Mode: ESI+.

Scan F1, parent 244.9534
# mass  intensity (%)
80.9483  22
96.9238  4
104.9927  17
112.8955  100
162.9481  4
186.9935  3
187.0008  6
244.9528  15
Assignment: Reads as inorganic or metal-containing ion. (p = 0.80). RT = 0.4 min

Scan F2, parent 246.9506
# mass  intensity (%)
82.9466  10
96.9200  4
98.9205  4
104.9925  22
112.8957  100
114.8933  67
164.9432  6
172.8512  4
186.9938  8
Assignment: Reads as inorganic or metal-containing ion. (p = 0.80). RT = 0.4 min

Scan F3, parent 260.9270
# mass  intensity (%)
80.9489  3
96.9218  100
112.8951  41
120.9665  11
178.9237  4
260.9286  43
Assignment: Reads as inorganic or metal-containing ion. (p = 0.80). RT = 0.4 min

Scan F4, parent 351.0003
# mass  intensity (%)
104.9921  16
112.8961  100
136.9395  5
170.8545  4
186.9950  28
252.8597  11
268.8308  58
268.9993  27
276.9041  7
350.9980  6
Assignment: Reads as inorganic or metal-containing ion. (p = 0.80). RT = 0.4 min

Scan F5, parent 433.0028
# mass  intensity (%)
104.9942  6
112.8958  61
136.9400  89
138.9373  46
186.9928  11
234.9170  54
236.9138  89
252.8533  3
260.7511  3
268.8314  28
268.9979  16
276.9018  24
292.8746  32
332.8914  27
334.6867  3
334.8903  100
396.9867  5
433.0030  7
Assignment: Reads as inorganic or metal-containing ion. (p = 0.80). RT = 0.4 min

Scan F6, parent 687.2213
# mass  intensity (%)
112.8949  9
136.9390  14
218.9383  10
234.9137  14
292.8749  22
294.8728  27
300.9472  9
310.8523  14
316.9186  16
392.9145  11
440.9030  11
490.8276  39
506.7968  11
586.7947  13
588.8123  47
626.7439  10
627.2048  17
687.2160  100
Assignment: Mass differences fit C2H4O2 to 627.2048. No confident formula. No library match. RT = 0.4 min

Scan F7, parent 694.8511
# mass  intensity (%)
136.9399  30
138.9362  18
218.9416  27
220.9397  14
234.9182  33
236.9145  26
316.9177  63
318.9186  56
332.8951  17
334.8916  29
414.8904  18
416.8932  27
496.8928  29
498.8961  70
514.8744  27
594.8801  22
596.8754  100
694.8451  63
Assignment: Reads as inorganic or metal-containing ion. (p = 0.80). RT = 0.4 min

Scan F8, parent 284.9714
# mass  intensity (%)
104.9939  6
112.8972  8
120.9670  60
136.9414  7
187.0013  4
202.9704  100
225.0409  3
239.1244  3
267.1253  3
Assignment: Reads as inorganic or metal-containing ion. (p = 0.80). RT = 0.5 min

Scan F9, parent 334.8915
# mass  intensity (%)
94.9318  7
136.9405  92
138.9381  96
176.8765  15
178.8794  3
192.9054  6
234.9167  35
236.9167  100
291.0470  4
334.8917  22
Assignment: Reads as inorganic or metal-containing ion. (p = 0.80). RT = 0.5 min

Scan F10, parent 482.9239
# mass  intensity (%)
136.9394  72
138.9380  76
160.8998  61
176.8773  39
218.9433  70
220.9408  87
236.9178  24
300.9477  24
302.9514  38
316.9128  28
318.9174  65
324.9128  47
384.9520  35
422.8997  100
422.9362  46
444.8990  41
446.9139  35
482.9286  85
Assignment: Reads as inorganic or metal-containing ion. This scan alone may not settle the call. (p = 0.76). RT = 0.5 min

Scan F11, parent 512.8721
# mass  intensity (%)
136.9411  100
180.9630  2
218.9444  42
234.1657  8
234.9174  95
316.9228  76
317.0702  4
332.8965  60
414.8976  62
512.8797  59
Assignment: Reads as inorganic or metal-containing ion. (p = 0.80). RT = 0.5 min

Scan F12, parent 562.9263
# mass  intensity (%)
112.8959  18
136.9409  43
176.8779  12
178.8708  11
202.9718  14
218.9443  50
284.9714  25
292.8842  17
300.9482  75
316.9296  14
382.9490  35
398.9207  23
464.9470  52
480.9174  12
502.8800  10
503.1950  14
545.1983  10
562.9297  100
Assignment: Reads as inorganic or metal-containing ion. (p = 0.80). RT = 0.5 min

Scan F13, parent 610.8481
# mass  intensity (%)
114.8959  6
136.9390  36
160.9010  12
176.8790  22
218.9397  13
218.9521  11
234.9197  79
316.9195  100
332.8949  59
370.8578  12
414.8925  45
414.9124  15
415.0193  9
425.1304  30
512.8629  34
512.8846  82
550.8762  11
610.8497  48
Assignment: Reads as inorganic or metal-containing ion. This scan alone may not settle the call. (p = 0.71). RT = 0.5 min

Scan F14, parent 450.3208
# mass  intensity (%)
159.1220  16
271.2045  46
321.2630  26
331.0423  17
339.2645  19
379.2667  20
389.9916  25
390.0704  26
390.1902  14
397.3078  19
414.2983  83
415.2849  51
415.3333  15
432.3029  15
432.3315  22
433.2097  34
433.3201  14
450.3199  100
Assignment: The ion is C26H44NO5+. RT = 0.5 min

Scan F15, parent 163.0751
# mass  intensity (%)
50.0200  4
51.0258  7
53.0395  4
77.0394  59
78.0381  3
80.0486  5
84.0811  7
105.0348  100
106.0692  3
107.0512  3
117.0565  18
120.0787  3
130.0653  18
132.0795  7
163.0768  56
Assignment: The ion is C10H11O2+. This scan alone may not settle the call. (p = 0.98). RT = 0.5 min.
Ranked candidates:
  Allyl benzoate, C=CCOC(=O)c1ccccc1 as [M+H]+, p=0.28
  Benzoylacetone, CC(=O)CC(=O)c1ccccc1 as [M+H]+, p=0.06
  cyclopropyl benzoate, O=C(OC1CC1)c1ccccc1 as [M+H]+, p=0.04
  3-hydroxypropyl benzoate, O=C(OCCCO)c1ccccc1 as [M+H-H2O]+, p=0.03
  2-hydroxypropyl benzoate, CC(O)COC(=O)c1ccccc1 as [M+H-H2O]+, p=0.03
  none of these, p=0.56
Fragment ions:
  163.0768 C10H11O2+ precursor
  105.0348 C7H5O+ loss of C3H6O
  77.0394 C6H5+ loss of C4H6O2

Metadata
Source: Homo sapiens
Study design: Fasted plasma from bipolar disorder patients and healthy controls was profiled by lipidomics after a 7-day diet journaling period. The aim is to find differences in lipid concentrations between bipolar and control subjects while correcting for diet, age, gender and medication.
Method: positive mode QTOF
Clinical group: bipolar disorder (type I)
Material: fasted plasma
Study: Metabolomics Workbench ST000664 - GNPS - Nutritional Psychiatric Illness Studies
